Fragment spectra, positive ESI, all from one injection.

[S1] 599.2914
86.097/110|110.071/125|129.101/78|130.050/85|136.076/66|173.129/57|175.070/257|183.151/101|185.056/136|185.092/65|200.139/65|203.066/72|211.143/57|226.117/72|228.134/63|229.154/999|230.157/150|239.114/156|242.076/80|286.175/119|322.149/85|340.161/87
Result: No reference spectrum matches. Formula: undetermined. Small ions: 136.076 C8H10NO+, 130.050 C5H8NO3+, 110.071 C5H8N3+, 86.097 C5H12N+. tR 3.9 min.

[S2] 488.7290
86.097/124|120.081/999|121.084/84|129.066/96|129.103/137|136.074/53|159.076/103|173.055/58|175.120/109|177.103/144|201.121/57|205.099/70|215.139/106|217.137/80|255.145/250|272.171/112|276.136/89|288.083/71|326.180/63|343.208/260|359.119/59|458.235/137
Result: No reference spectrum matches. Formula: undetermined. Small ions: 159.076 C6H11N2O3+, 129.103 C6H13N2O+, 129.066 C5H9N2O2+, 120.081 C8H10N+. tR 3.5 min.

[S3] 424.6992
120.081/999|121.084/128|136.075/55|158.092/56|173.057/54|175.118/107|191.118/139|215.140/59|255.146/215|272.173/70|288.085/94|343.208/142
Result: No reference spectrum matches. Formula: undetermined. Small ions: 158.092 C6H12N3O2+, 120.081 C8H10N+. tR 3.3 min.

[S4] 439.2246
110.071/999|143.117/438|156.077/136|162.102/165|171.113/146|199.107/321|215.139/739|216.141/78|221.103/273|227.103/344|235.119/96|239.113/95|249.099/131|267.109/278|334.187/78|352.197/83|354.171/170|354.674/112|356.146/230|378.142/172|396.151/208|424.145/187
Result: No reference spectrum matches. Formula: undetermined. Small ions: 171.113 C8H15N2O2+, 162.102 C9H12N3+, 156.077 C6H10N3O2+, 110.071 C5H8N3+. tR 3.3 min.

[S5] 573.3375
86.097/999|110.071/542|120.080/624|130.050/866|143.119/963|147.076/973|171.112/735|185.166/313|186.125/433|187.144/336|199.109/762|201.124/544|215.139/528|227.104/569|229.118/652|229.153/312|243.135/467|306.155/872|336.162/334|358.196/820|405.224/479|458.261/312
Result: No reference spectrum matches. Formula: undetermined. Small ions: 147.076 C5H11N2O3+, 130.050 C5H8NO3+, 110.071 C5H8N3+, 86.097 C5H12N+. tR 4.2 min.

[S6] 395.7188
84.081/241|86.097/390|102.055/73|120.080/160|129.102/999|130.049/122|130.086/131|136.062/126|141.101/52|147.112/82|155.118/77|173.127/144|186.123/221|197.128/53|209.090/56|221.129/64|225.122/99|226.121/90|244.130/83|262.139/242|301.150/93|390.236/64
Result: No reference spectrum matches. Formula: undetermined. Small ions: 136.062 C5H6N5+, 129.102 C6H13N2O+, 120.080 C8H10N+, 102.055 C4H8NO2+, 84.081 C5H10N+. tR 3.2 min.

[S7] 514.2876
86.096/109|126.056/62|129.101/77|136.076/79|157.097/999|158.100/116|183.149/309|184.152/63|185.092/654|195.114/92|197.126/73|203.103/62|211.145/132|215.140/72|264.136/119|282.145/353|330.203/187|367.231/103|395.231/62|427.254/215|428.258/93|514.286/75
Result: Likely formula C23H39N5O8 ([M+H]+, ion C23H40N5O8+). Class: Polypeptides. Estimated probability 0.79. tR 3.4 min.
Candidates for C23H39N5O8 [M+H]+, with the chance of each: CCC(C)C(NC(=O)C1CCCN1C(=O)C1CCCN1C(=O)C(N)CO)C(=O)NC(C(=O)O)C(C)O (in silico) 0.10 | CC(C)CC(NC(=O)C1CCCN1C(=O)C1CCCN1C(=O)C(N)CO)C(=O)NC(C(=O)O)C(C)O (in silico) 0.06 | none of these 0.84
Assigned peaks: 514.286 C23H40N5O8+ precursor | 427.254 C20H35N4O6+ | 330.203 C15H28N3O5+ | 282.145 C13H20N3O4+ | 215.140 C10H19N2O3+ | 211.145 C11H19N2O2+ | 203.103 C8H15N2O4+ | 185.092 C8H13N2O3+ | 183.149 C10H19N2O+ | 157.097 C7H13N2O2+ | 136.076 C8H10NO+ | 129.101 C6H13N2O+ | 126.056 C6H8NO2+ | 86.096 C5H12N+

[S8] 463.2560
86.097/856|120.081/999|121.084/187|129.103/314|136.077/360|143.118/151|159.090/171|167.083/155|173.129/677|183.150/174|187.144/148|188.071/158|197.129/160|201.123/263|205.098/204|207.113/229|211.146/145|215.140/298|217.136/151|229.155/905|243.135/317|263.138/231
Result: Likely formula C23H34N4O6 ([M+H]+, ion C23H35N4O6+). Estimated probability 0.76. tR 4.1 min.
Candidates for C23H34N4O6 [M+H]+, with the chance of each: CCC(C)C(NC(=O)C(N)CO)C(=O)N1CCCC1C(=O)NC(Cc1ccccc1)C(=O)O (in silico) 0.06 | CC(C)CC(NC(=O)C(N)CO)C(=O)N1CCCC1C(=O)NC(Cc1ccccc1)C(=O)O (in silico) 0.05 | none of these 0.89
Assigned peaks: 263.138 C14H19N2O3+ | 243.135 C11H19N2O4+ | 229.155 C11H21N2O3+ | 207.113 C11H15N2O2+ | 205.098 C11H13N2O2+ | 201.123 C9H17N2O3+ | 197.129 C10H17N2O2+ | 188.071 C11H10NO2+ | 187.144 C9H19N2O2+ | 183.150 C10H19N2O+ | 173.129 C8H17N2O2+ | 143.118 C7H15N2O+ | 136.077 C8H10NO+ | 129.103 C6H13N2O+ | 120.081 C8H10N+ | 86.097 C5H12N+

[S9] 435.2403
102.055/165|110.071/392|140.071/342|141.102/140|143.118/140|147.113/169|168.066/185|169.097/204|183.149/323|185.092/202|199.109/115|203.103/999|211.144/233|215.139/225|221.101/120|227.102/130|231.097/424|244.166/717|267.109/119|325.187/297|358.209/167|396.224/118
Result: Probably not a sample metabolite as such: magnesium adduct ion, MgC15H38N3O8Na+. Estimated probability 0.59. tR 3.3 min.

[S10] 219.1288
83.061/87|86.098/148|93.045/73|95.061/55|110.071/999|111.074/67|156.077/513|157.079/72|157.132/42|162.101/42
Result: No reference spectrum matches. Formula: undetermined. tR 3.1 min.

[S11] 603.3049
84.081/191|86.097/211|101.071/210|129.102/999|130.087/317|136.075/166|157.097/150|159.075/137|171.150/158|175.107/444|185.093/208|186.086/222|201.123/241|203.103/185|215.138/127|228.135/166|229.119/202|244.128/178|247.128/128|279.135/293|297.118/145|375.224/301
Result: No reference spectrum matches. Formula: undetermined. Small ions: 171.150 C9H19N2O+, 157.097 C7H13N2O2+, 130.087 C6H12NO2+, 129.102 C6H13N2O+, 101.071 C4H9N2O+, 86.097 C5H12N+, 84.081 C5H10N+. tR 3.7 min.

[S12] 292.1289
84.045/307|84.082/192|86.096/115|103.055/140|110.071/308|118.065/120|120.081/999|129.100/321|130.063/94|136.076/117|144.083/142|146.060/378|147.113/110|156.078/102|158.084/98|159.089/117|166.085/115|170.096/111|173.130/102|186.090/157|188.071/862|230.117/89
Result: Likely formula C14H17N3O4 ([M+H]+, ion C14H18N3O4+). Estimated probability 0.84. tR 3.5 min.
Candidates for C14H17N3O4 [M+H]+, with the chance of each: NC(CO)C(=O)NC(Cc1c[nH]c2ccccc12)C(=O)O 0.32 | none of these 0.68
Assigned peaks: 188.071 C11H10NO2+ | 170.096 C12H12N+ | 146.060 C9H8NO+ | 136.076 C8H10NO+ | 120.081 C8H10N+ | 118.065 C8H8N+ | 110.071 C5H8N3+ | 86.096 C5H12N+

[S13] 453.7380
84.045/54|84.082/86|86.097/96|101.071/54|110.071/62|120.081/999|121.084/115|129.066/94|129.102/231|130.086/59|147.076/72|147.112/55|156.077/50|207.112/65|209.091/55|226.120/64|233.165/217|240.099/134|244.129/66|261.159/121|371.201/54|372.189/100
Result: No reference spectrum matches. Formula: undetermined. Small ions: 147.076 C5H11N2O3+, 129.102 C6H13N2O+, 129.066 C5H9N2O2+, 120.081 C8H10N+, 110.071 C5H8N3+, 101.071 C4H9N2O+, 86.097 C5H12N+, 84.045 C4H6NO+. tR 3.3 min.

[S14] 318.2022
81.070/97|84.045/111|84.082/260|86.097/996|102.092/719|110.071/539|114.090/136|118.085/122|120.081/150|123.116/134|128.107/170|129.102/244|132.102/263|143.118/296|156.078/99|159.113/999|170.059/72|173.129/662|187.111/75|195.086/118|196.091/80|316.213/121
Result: Likely formula C14H27N3O5 ([M+H]+, ion C14H28N3O5+). This scan alone may not settle the call. Estimated probability 0.91. tR 3.6 min.
Candidates for C14H27N3O5 [M+H]+, with the chance of each: Ser-Ile-Val, CCC(C)C(NC(=O)C(N)CO)C(=O)NC(C(=O)O)C(C)C 0.06 | Ser-Leu-Val, CC(C)CC(NC(=O)C(N)CO)C(=O)NC(C(=O)O)C(C)C 0.05 | Leu-Ser-Val, CC(C)CC(N)C(=O)NC(CO)C(=O)NC(C(=O)O)C(C)C 0.03 | none of these 0.86
Assigned peaks: 173.129 C8H17N2O2+ | 170.059 C11H8NO+ | 159.113 C7H15N2O2+ | 143.118 C7H15N2O+ | 132.102 C6H14NO2+ | 129.102 C6H13N2O+ | 128.107 C7H14NO+ | 123.116 C9H15+ | 120.081 C8H10N+ | 118.085 C5H12NO2+ | 110.071 C5H8N3+ | 102.092 C5H12NO+ | 86.097 C5H12N+ | 84.045 C4H6NO+ | 81.070 C6H9+

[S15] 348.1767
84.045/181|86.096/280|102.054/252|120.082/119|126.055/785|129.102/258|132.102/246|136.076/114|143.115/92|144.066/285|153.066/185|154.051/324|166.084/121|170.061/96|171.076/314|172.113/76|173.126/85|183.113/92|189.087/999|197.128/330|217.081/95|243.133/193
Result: Tentatively Ser-Glu-Ile, CCC(C)C(NC(=O)C(CCC(=O)O)NC(=O)C(N)CO)C(=O)O or a related isomer (C14H25N3O7, [M+H]+). Estimated probability 0.51. tR 3.1 min.
Candidates for C14H25N3O7 [M+H]+, with the chance of each: Ser-Glu-Leu, CC(C)CC(NC(=O)C(CCC(=O)O)NC(=O)C(N)CO)C(=O)O 0.12 | Ser-Glu-Ile, CCC(C)C(NC(=O)C(CCC(=O)O)NC(=O)C(N)CO)C(=O)O 0.10 | none of these 0.78
Assigned peaks: 217.081 C8H13N2O5+ | 197.128 C10H17N2O2+ | 189.087 C7H13N2O4+ | 183.113 C9H15N2O2+ | 171.076 C7H11N2O3+ | 170.061 C11H8NO+ | 153.066 C7H9N2O2+ | 144.066 C6H10NO3+ | 136.076 C8H10NO+ | 132.102 C6H14NO2+ | 129.102 C6H13N2O+ | 126.055 C6H8NO2+ | 120.082 C8H10N+ | 102.054 C4H8NO2+ | 86.096 C5H12N+ | 84.045 C4H6NO+

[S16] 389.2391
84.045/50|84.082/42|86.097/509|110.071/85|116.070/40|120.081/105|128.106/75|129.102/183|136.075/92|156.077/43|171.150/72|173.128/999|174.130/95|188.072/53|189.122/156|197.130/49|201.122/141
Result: Likely formula C17H32N4O6 ([M+H]+, ion C17H33N4O6+). This scan alone may not settle the call. Estimated probability 0.86. tR 3.9 min.
Assigned peaks: 173.128 C8H17N2O2+ | 171.150 C9H19N2O+ | 156.077 C6H10N3O2+ | 136.075 C8H10NO+ | 129.102 C6H13N2O+ | 128.106 C7H14NO+ | 120.081 C8H10N+ | 116.070 C5H10NO2+ | 110.071 C5H8N3+ | 86.097 C5H12N+ | 84.082 C5H10N+ | 84.045 C4H6NO+

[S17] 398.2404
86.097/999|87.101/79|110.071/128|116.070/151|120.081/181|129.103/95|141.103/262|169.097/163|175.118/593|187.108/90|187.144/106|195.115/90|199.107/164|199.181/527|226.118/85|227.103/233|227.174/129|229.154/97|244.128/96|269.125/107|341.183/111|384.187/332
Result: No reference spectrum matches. Formula: undetermined. Small ions: 169.097 C8H13N2O2+, 141.103 C7H13N2O+, 129.103 C6H13N2O+, 120.081 C8H10N+, 116.070 C5H10NO2+, 110.071 C5H8N3+, 86.097 C5H12N+. tR 3.5 min.

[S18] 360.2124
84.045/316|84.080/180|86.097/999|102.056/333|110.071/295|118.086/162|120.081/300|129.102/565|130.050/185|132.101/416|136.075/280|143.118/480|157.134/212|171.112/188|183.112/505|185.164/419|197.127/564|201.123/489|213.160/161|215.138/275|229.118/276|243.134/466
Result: Likely formula C16H29N3O6 ([M+H]+, ion C16H30N3O6+). This scan alone may not settle the call. Estimated probability 0.89. tR 3.7 min.
Candidates for C16H29N3O6 [M+H]+, with the chance of each: Glu-Val-Leu, CC(C)CC(NC(=O)C(NC(=O)C(N)CCC(=O)O)C(C)C)C(=O)O 0.09 | Glu-Leu-Val, CC(C)CC(NC(=O)C(N)CCC(=O)O)C(=O)NC(C(=O)O)C(C)C 0.07 | Glu-Val-Ile, CCC(C)C(NC(=O)C(NC(=O)C(N)CCC(=O)O)C(C)C)C(=O)O 0.03 | Glu-Ile-Val, CCC(C)C(NC(=O)C(N)CCC(=O)O)C(=O)NC(C(=O)O)C(C)C 0.03 | none of these 0.78
Assigned peaks: 243.134 C11H19N2O4+ | 229.118 C10H17N2O4+ | 213.160 C11H21N2O2+ | 201.123 C9H17N2O3+ | 185.164 C10H21N2O+ | 183.112 C9H15N2O2+ | 171.112 C8H15N2O2+ | 157.134 C8H17N2O+ | 143.118 C7H15N2O+ | 136.075 C8H10NO+ | 132.101 C6H14NO2+ | 130.050 C5H8NO3+ | 129.102 C6H13N2O+ | 120.081 C8H10N+ | 118.086 C5H12NO2+ | 110.071 C5H8N3+ | 102.056 C4H8NO2+ | 86.097 C5H12N+ | 84.080 C5H10N+ | 84.045 C4H6NO+

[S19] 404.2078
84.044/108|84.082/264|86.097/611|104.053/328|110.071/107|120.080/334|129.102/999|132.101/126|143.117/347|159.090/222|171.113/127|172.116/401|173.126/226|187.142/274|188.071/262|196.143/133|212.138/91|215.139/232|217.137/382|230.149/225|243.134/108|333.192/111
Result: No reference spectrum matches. Formula: undetermined. Small ions: 171.113 C8H15N2O2+, 129.102 C6H13N2O+, 120.080 C8H10N+, 110.071 C5H8N3+, 84.044 C4H6NO+. tR 4.0 min.

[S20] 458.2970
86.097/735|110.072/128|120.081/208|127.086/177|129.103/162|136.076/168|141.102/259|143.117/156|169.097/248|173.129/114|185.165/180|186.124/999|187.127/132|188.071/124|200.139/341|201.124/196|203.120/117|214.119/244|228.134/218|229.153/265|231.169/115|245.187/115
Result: Tentative composition C21H40N5O6+. This spectrum alone may not be enough to confirm it. Estimated probability 0.53. tR 4.1 min.
Assigned peaks: 245.187 C12H25N2O3+ | 231.169 C11H23N2O3+ | 228.134 C10H18N3O3+ | 214.119 C9H16N3O3+ | 201.124 C9H17N2O3+ | 200.139 C9H18N3O2+ | 188.071 C11H10NO2+ | 186.124 C8H16N3O2+ | 185.165 C10H21N2O+ | 173.129 C8H17N2O2+ | 169.097 C8H13N2O2+ | 143.117 C7H15N2O+ | 141.102 C7H13N2O+ | 136.076 C8H10NO+ | 129.103 C6H13N2O+ | 127.086 C6H11N2O+ | 120.081 C8H10N+ | 110.072 C5H8N3+ | 86.097 C5H12N+

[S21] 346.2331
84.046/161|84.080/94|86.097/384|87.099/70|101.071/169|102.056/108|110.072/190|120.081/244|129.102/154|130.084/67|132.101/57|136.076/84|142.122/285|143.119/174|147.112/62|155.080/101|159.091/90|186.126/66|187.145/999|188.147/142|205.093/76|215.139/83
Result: Tentatively Thr-Leu-Ile, CCC(C)C(NC(=O)C(CC(C)C)NC(=O)C(N)C(C)O)C(=O)O or a related isomer (C16H31N3O5, [M+H]+). Class: Polypeptides. Estimated probability 0.50. tR 3.9 min.
Candidates for C16H31N3O5 [M+H]+, with the chance of each: Thr-Ile-Leu, CCC(C)C(NC(=O)C(N)C(C)O)C(=O)NC(CC(C)C)C(=O)O 0.10 | Thr-Ile-Ile, CCC(C)C(NC(=O)C(NC(=O)C(N)C(C)O)C(C)CC)C(=O)O 0.08 | Thr-Leu-Ile, CCC(C)C(NC(=O)C(CC(C)C)NC(=O)C(N)C(C)O)C(=O)O 0.05 | Thr-Leu-Leu, CC(C)CC(NC(=O)C(CC(C)C)NC(=O)C(N)C(C)O)C(=O)O 0.04 | none of these 0.73
Assigned peaks: 215.139 C10H19N2O3+ | 187.145 C9H19N2O2+ | 159.091 C10H11N2+ | 142.122 C8H16NO+ | 136.076 C8H10NO+ | 129.102 C6H13N2O+ | 120.081 C8H10N+ | 110.072 C5H8N3+ | 102.056 C4H8NO2+ | 101.071 C4H9N2O+ | 86.097 C5H12N+ | 84.080 C5H10N+

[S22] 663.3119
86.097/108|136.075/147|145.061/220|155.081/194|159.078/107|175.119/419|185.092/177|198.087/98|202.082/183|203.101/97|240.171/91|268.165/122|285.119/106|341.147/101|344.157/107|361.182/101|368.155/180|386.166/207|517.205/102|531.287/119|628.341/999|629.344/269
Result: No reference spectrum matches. Formula: undetermined. Small ions: 155.081 C7H11N2O2+, 145.061 C5H9N2O3+. tR 3.8 min.

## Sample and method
Organism or sample type: Kyphosus vaigiensis
MS platform: maXis
Preparation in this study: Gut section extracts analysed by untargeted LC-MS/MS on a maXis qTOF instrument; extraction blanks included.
Material: gut (foregut or midgut)
Treatment: wild diet
Setting: wild-caught
Dataset: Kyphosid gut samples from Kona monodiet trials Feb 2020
